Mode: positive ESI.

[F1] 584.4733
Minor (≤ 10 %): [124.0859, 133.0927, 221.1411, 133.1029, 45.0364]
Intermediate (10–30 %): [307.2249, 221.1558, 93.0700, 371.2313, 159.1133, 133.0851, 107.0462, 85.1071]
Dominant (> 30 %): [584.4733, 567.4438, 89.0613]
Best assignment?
Tentative composition C30H66NO9+. The call may need more than this one scan. Eluted at 8.1 min.
Peaks: m/z 584.4733 precursor; m/z 567.4438 C30H63O9+; m/z 371.2313 C16H35O9+; m/z 307.2249 C19H31O3+; m/z 221.1558 C14H21O2+; m/z 133.1029 C10H13+; m/z 133.0851 C6H13O3+; m/z 93.0700 C7H9+; m/z 89.0613 C4H9O2+
Structure candidates for C30H62O9 [M+NH4]+, most likely first: CCCCCCCCCCCCCCOCCOCCOCCOCCOCCOCCOCCOCCO 0.23; something else 0.77

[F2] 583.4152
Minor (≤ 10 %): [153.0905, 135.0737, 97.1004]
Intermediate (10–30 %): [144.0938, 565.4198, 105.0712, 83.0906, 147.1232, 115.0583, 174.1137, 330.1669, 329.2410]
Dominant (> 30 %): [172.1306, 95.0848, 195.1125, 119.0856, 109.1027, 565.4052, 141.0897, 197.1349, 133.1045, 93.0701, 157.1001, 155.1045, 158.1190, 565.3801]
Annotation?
Tentative composition C40H55O3+. The call may need more than this one scan. Eluted at 8.1 min.

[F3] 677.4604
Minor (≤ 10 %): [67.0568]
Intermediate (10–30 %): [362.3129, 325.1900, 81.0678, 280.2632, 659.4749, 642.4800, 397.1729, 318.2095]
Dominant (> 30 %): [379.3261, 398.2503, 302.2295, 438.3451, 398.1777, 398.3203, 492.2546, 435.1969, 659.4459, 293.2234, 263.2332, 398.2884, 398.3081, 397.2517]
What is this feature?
Unknown. Eluted at 8.3 min.

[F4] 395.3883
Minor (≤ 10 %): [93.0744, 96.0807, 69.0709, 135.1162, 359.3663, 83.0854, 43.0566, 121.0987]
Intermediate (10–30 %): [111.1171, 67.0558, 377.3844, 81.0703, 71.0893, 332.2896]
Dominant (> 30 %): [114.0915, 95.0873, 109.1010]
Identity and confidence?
Small ions: 111.1171 C8H15+, 95.0873 C7H11+, 81.0703 C6H9+, 69.0709 C5H9+, 67.0558 C5H7+. Eluted at 8.8 min.

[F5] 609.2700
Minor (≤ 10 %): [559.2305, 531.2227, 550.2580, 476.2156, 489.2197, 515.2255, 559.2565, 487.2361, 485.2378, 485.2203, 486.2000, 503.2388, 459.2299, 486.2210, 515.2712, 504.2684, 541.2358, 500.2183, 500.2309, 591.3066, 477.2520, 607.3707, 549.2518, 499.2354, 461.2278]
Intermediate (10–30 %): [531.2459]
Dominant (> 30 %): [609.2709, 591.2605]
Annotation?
Tentative composition C35H37N4O6+. Likely class: Tetrapyrroles and derivatives. Eluted at 8.2 min.
Peaks: m/z 609.2709 precursor; m/z 591.2605 C35H35N4O5+; m/z 559.2565 C31H35N4O6+; m/z 559.2305 C34H31N4O4+; m/z 541.2358 C32H33N2O6+; m/z 531.2459 C31H35N2O6+; m/z 531.2227 C29H31N4O6+; m/z 515.2255 C29H31N4O5+; m/z 504.2684 C33H34N3O2+; m/z 503.2388 C33H31N2O3+; m/z 500.2183 C29H30N3O5+; m/z 489.2197 C32H29N2O3+; m/z 486.2210 C32H28N3O2+; m/z 486.2000 C28H28N3O5+

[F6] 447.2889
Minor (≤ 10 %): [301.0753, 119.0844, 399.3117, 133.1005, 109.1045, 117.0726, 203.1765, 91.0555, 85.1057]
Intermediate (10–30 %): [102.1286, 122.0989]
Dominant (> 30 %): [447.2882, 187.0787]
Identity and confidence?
Tentative composition C28H40NaO3+. Another ion of the same compound would help confirm this. Eluted at 8.0 min.

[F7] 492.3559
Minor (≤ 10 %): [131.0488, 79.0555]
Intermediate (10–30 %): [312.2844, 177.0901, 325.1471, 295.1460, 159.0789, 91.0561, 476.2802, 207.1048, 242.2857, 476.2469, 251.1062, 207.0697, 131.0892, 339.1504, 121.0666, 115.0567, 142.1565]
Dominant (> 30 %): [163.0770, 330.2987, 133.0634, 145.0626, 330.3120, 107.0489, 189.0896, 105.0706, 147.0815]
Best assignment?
Small ions: 105.0706 C8H9+, 79.0555 C6H7+. Eluted at 8.5 min.

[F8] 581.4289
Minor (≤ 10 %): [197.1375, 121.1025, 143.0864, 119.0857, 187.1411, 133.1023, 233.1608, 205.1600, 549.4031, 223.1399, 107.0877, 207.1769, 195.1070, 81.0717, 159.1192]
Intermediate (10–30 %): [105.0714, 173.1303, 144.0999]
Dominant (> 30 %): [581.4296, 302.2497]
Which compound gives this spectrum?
Small ions: 143.0864 C11H11+, 133.1023 C10H13+, 121.1025 C9H13+. Eluted at 8.6 min.

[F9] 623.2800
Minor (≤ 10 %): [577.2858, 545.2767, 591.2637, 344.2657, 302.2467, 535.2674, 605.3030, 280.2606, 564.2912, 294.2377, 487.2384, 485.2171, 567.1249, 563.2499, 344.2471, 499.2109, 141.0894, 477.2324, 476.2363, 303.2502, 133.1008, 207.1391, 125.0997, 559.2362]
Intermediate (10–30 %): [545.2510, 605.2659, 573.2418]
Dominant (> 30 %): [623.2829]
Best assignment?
Ranked ion formulas (unconfirmed): C25H43N4O14+ 0.09. Eluted at 8.5 min.

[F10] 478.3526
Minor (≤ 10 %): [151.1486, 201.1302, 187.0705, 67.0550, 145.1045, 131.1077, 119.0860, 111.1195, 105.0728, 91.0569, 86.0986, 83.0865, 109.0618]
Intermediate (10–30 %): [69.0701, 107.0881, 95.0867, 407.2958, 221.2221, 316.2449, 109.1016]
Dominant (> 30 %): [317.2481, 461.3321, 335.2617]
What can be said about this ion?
Tentative composition C28H48NO5+. Eluted at 8.5 min.
Peaks: m/z 407.2958 C28H39O2+; m/z 335.2617 C21H35O3+; m/z 317.2481 C21H33O2+; m/z 151.1486 C11H19+; m/z 131.1077 C7H15O2+; m/z 119.0860 C9H11+; m/z 109.1016 C8H13+; m/z 95.0867 C7H11+; m/z 83.0865 C6H11+; m/z 69.0701 C5H9+; m/z 67.0550 C5H7+

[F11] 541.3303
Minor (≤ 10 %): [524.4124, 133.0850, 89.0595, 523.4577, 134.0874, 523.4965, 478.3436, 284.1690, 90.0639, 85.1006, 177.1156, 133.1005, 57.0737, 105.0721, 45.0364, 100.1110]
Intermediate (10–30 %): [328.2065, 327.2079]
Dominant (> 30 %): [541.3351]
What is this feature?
Small ions: 100.1110 C6H14N+, 89.0595 C4H9O2+, 85.1006 C6H13+. Possible markers: 89.0595 (polyethylene glycol unit). Eluted at 8.6 min.

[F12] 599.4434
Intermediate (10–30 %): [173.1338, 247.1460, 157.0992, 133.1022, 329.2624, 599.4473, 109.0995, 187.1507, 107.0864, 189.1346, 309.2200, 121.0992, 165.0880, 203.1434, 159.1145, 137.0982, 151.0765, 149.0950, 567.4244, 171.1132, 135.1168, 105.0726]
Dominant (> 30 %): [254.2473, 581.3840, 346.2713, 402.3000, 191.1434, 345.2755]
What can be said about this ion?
Small ions: 173.1338 C13H17+, 133.1022 C10H13+, 107.0864 C8H11+. Eluted at 8.2 min.

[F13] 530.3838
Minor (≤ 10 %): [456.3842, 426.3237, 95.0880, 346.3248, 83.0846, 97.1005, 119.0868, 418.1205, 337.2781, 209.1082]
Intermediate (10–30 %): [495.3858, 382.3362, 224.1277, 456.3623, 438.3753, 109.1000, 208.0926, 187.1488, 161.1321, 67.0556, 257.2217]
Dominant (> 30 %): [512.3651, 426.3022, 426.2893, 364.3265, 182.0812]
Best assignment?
Small ions: 97.1005 C7H13+, 83.0846 C6H11+, 67.0556 C5H7+. Eluted at 8.6 min.

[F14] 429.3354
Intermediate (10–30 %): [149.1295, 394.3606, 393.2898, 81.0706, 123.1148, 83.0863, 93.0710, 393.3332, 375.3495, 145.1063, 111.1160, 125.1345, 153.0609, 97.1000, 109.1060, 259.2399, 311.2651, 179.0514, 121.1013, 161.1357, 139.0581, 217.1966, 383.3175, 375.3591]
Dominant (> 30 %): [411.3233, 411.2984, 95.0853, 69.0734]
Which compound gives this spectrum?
Neutral losses: H2O to 411.3233. Small ions: 111.1160 C8H15+, 97.1000 C7H13+, 93.0710 C7H9+, 83.0863 C6H11+, 81.0706 C6H9+. Ranked ion formulas (unconfirmed): C23H45N2O5+ 0.17. Eluted at 8.5 min.

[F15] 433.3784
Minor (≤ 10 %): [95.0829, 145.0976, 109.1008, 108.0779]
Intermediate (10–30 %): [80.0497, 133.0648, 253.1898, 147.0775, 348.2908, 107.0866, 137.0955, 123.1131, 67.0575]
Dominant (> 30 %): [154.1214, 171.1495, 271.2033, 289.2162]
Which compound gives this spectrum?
Small ions: 107.0866 C8H11+, 80.0497 C5H6N+. Eluted at 8.2 min.

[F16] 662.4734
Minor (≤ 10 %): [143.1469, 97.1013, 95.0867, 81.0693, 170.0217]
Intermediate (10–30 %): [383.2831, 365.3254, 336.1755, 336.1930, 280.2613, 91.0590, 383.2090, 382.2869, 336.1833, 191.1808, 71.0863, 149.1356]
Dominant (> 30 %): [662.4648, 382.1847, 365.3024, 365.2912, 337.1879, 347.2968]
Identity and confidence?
Small ions: 97.1013 C7H13+, 95.0867 C7H11+, 71.0863 C5H11+. Eluted at 8.5 min.

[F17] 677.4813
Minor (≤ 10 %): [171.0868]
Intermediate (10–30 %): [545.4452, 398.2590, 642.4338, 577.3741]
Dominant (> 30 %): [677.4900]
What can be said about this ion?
Composition C34H70NaO11+; not identified further. Another ion of the same compound would help confirm this. Eluted at 8.5 min.

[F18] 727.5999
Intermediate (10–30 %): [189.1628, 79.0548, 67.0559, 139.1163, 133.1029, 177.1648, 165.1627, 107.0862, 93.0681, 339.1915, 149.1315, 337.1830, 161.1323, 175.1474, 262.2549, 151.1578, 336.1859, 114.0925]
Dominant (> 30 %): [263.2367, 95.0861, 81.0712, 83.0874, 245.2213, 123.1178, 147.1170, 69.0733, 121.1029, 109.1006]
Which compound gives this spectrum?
Small ions: 123.1178 C9H15+, 121.1029 C9H13+, 107.0862 C8H11+, 95.0861 C7H11+, 81.0712 C6H9+, 79.0548 C6H7+, 67.0559 C5H7+. Eluted at 8.3 min.

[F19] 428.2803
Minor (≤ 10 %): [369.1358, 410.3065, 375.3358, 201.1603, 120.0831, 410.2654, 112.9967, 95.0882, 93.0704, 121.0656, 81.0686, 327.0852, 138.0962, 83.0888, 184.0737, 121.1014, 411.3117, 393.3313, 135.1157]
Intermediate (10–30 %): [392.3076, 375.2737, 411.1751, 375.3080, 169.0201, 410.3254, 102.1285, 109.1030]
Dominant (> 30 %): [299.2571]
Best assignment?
Small ions: 121.1014 C9H13+, 109.1030 C8H13+, 102.1285 C6H16N+, 93.0704 C7H9+. Eluted at 8.2 min.

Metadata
Source given for the study: unidentified soil organisms
MS platform: TripleTOF 5600
Study design: Untargeted metabolomics of soil samples was used to study how soil metabolites change under different nitrogen deposition conditions.
Run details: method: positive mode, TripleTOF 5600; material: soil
Dataset: Nitrogen deposition soil samples
MassIVE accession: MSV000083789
